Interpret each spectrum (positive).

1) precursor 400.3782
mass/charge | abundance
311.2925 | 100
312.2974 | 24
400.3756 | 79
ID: Candidate ion formulas, none certain: C24H50NO3+ (score 0.38, explains 45%). Observed at 1396 s.

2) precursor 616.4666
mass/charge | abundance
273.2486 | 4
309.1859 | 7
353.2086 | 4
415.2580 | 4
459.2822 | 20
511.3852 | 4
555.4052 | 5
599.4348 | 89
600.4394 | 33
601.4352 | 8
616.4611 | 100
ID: Likely formula C30H62O11 ([M+NH4]+, ion C30H66NO11+). Class: Organooxygen compounds. This scan alone may not settle the call. Observed at 1398 s.
Ranked candidates for C30H62O11 [M+NH4]+: CCCCCCCCCCOCCOCCOCCOCCOCCOCCOCCOCCOCCOCCO: 0.47 | not listed: 0.53
Annotated peaks: 616.4611 precursor | 599.4348 C30H63O11+ | 511.3852 C26H55O9+ | 459.2822 C20H43O11+ | 309.1859 C21H25O2+

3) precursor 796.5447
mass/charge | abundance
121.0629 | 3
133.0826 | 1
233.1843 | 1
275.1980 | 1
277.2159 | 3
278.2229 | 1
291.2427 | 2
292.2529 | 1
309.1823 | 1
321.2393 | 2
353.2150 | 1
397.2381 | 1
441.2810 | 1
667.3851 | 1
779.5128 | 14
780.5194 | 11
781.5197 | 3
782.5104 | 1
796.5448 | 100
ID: Best ion formula, uncertain: C40H78NO14+. This spectrum alone may not be enough to confirm it. Observed at 1400 s.
Ranked candidates for C40H74O14 [M+NH4]+: Triton X-100.13, CC(C)(C)CC(C)(C)c1ccc(OCCOCCOCCOCCOCCOCCOCCOCCOCCOCCOCCOCCOCCO)cc1: 0.20 | CCCCCCCCc1ccc(OCCOCCOCCOCCOCCOCCOCCOCCOCCOCCOCCOCCOCCO)cc1: 0.08 | not listed: 0.72
Annotated peaks: 796.5448 precursor | 779.5128 C40H75O14+ | 397.2381 C25H33O4+ | 277.2159 C18H29O2+

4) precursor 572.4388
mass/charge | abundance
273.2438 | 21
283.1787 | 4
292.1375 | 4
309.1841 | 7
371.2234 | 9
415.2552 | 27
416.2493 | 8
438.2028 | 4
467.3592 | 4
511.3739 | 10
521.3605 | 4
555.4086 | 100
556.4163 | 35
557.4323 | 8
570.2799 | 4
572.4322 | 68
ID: Mass differences fit NH3 to 555.4086. Observed at 1402 s.

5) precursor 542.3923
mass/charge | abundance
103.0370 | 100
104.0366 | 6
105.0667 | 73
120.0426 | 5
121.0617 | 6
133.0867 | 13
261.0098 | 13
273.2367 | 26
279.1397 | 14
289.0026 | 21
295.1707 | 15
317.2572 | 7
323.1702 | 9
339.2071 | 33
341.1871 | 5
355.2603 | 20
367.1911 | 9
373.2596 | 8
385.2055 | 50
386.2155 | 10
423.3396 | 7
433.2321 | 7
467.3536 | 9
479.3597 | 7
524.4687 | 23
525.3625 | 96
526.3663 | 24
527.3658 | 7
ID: Mass differences fit NH3 to 525.3625. Fragments with one fitting formula: 133.0867 C6H13O3+. Observed at 1407 s.

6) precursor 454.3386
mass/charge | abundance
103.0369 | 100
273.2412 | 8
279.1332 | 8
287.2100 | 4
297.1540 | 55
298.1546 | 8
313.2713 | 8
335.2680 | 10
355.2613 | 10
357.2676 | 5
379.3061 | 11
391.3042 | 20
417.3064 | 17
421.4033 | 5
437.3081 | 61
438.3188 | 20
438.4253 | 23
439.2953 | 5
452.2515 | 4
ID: Mass differences fit NH3 to 437.3081, C2H5NO2 to 379.3061. Observed at 1413 s.

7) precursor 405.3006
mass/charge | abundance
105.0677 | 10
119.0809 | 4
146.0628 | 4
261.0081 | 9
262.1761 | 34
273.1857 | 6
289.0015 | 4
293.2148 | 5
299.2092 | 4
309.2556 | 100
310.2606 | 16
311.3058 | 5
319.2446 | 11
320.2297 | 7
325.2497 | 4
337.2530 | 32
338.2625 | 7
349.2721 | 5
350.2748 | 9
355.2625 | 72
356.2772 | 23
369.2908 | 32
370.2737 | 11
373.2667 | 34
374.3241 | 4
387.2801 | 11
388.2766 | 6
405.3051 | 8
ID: [M+H]+ of C25H40O4; a weak lead is methyl (3alpha)-3-hydroxy-12-oxocholan-24-oate, COC(=O)CCC(C)C1CCC2C3CCC4CC(O)CCC4(C)C3CC(=O)C12C or something close to it. Class: Steroids and steroid derivatives. Observed at 1414 s.
Ranked candidates for C25H40O4 [M+H]+: COC(=O)CCC(C)C1CCC2C3C(=O)CC4CC(O)CCC4(C)C3CCC12C: 0.06 | methyl (3alpha)-3-hydroxy-12-oxocholan-24-oate, COC(=O)CCC(C)C1CCC2C3CCC4CC(O)CCC4(C)C3CC(=O)C12C: 0.06 | not listed: 0.88
Annotated peaks: 405.3051 precursor | 355.2625 C24H35O2+ | 349.2721 C22H37O3+ | 337.2530 C24H33O+ | 319.2446 C24H31+ | 309.2556 C23H33+ | 273.1857 C18H25O2+

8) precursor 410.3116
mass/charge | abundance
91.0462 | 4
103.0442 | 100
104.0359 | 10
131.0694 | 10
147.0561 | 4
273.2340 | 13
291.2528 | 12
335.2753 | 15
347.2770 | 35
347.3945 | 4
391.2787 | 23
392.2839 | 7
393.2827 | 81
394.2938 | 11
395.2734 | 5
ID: Mass differences fit NH3 to 393.2827. Candidate ion formulas, none certain: C24H44NO2S+ (score 0.14, explains 46%). Observed at 1417 s.

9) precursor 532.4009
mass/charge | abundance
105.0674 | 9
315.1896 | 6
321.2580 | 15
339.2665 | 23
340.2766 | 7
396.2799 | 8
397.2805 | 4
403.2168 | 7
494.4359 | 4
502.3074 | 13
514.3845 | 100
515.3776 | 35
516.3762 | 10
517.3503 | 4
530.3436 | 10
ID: Best ion formula, uncertain: C32H54NO5+. Observed at 1419 s.

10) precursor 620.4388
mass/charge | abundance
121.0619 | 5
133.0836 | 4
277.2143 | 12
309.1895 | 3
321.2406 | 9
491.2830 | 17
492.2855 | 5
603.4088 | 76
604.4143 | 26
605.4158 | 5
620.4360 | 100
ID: [M+NH4]+ of C32H58O10; best candidate, uncertain: Igepal CA, CC(C)(C)CC(C)(C)c1ccc(OCCOCCOCCOCCOCCOCCOCCOCCOCCO)cc1. Observed at 1421 s.
Ranked candidates for C32H58O10 [M+NH4]+: Igepal CA, CC(C)(C)CC(C)(C)c1ccc(OCCOCCOCCOCCOCCOCCOCCOCCOCCO)cc1: 0.52 | not listed: 0.48
Annotated peaks: 620.4360 precursor | 603.4088 C32H59O10+ | 491.2830 C24H43O10+ | 321.2406 C20H33O3+ | 309.1895 C14H29O7+

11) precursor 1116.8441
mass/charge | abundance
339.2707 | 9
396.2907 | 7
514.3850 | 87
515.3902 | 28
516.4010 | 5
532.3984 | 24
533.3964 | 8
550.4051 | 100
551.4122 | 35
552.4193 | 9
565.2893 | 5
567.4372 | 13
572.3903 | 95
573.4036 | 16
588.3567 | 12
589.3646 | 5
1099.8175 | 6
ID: The ion is C64H114N3O12+. Another ion of the same compound would help confirm this. Much of the strong signal is not assigned to this ion. Observed at 1422 s.

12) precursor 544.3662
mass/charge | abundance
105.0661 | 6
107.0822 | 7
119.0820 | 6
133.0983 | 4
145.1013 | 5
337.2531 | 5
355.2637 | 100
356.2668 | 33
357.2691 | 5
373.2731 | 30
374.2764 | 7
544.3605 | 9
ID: Likely formula C32H46O6 ([M+NH4]+, ion C32H50NO6+). Class: Steroids and steroid derivatives. Observed at 1427 s.
Annotated peaks: 544.3605 precursor | 373.2731 C24H37O3+ | 355.2637 C24H35O2+ | 337.2531 C24H33O+ | 145.1013 C11H13+

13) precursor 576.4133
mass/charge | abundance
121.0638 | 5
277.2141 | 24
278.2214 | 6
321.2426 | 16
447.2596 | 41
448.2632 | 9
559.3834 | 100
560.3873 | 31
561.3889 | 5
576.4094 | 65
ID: Best ion formula, uncertain: C30H58NO9+. This spectrum alone may not be enough to confirm it. Observed at 1427 s.
Ranked candidates for C30H54O9 [M+NH4]+: Anapoe-X-114, CC(C)(C)CC(C)(C)c1ccc(OCCOCCOCCOCCOCCOCCOCCOCCO)cc1: 0.28 | CCCCCCCCc1ccc(OCCOCCOCCOCCOCCOCCOCCOCCO)cc1: 0.19 | not listed: 0.53
Annotated peaks: 576.4094 precursor | 559.3834 C30H55O9+ | 447.2596 C22H39O9+ | 121.0638 C8H9O+

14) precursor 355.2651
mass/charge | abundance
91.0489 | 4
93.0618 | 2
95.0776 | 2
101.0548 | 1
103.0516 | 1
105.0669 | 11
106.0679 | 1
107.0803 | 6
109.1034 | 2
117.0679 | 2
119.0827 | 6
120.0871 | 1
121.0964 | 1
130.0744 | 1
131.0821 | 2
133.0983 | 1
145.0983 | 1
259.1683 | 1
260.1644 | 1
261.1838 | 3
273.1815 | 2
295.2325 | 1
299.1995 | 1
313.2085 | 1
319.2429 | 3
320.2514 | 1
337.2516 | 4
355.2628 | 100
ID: Mass differences fit H2O to 337.2516, 2 H2O to 319.2429, C4H8 to 299.1995. Fragments with one fitting formula: 121.0964 C4H13N2O2+. Observed at 1428 s.

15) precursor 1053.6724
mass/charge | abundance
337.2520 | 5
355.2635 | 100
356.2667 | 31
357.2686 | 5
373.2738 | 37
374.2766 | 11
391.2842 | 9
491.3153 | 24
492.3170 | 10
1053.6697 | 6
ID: Best ion formula, uncertain: C64H93O12+. Class: Steroids and steroid derivatives. Another ion of the same compound would help confirm this. Observed at 1428 s.
Annotated peaks: 1053.6697 precursor | 491.3153 C32H43O4+ | 391.2842 C24H39O4+ | 373.2738 C24H37O3+ | 355.2635 C24H35O2+ | 337.2520 C24H33O+

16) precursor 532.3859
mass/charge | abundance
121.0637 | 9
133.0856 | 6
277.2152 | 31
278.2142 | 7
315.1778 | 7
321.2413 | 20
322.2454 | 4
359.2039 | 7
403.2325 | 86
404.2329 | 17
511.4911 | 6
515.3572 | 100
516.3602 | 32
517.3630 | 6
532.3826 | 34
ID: [M+NH4]+ of C28H50O8; best candidate, uncertain: CC(C)(C)CC(C)(C)c1ccc(OCCOCCOCCOCCOCCOCCOCCO)cc1. Class: Benzene and substituted derivatives. Observed at 1432 s.
Ranked candidates for C28H50O8 [M+NH4]+: CC(C)(C)CC(C)(C)c1ccc(OCCOCCOCCOCCOCCOCCOCCO)cc1: 0.63 | CCCCCC(C)(C)c1ccc(OCCOCCOCCOCCOCCOCCOCCO)cc1: 0.03 | not listed: 0.34
Annotated peaks: 532.3826 precursor | 515.3572 C28H51O8+ | 403.2325 C20H35O8+ | 277.2152 C18H29O2+ | 121.0637 C8H9O+

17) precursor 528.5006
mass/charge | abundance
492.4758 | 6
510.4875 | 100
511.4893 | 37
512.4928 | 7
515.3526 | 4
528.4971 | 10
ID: Best ion formula, uncertain: C32H66NO4+. This spectrum alone may not be enough to confirm it. Observed at 1435 s.
Annotated peaks: 528.4971 precursor | 510.4875 C32H64NO3+ | 492.4758 C32H62NO2+

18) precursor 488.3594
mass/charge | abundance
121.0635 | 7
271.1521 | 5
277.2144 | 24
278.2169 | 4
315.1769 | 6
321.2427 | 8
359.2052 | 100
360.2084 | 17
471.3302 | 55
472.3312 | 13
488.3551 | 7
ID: Likely CC(C)(C)CC(C)(C)c1ccc(OCCOCCOCCOCCOCCOCCO)cc1 (C26H46O7, [M+NH4]+). Class: Benzene and substituted derivatives. Observed at 1438 s.
Ranked candidates for C26H46O7 [M+NH4]+: CC(C)(C)CC(C)(C)c1ccc(OCCOCCOCCOCCOCCOCCO)cc1: 0.73 | not listed: 0.27
Annotated peaks: 488.3551 precursor | 471.3302 C26H47O7+ | 359.2052 C18H31O7+

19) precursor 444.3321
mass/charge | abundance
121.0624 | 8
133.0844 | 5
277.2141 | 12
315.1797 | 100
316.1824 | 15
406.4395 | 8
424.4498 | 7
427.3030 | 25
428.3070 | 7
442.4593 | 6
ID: Likely CC(C)(C)CC(C)(C)c1ccc(OCCOCCOCCOCCOCCO)cc1 (C24H42O6, [M+NH4]+). Observed at 1439 s.
Ranked candidates for C24H42O6 [M+NH4]+: CC(C)(C)CC(C)(C)c1ccc(OCCOCCOCCOCCOCCO)cc1: 0.73 | not listed: 0.27
Annotated peaks: 427.3030 C24H43O6+ | 315.1797 C16H27O6+

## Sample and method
Organism or sample type: Bacillus velezensis
Mass spectrometer: micrOTOF-Q II
Preparation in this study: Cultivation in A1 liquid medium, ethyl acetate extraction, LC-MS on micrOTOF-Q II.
Material: culture extract
Medium: A1 liquid medium
Extract: ethyl acetate
Data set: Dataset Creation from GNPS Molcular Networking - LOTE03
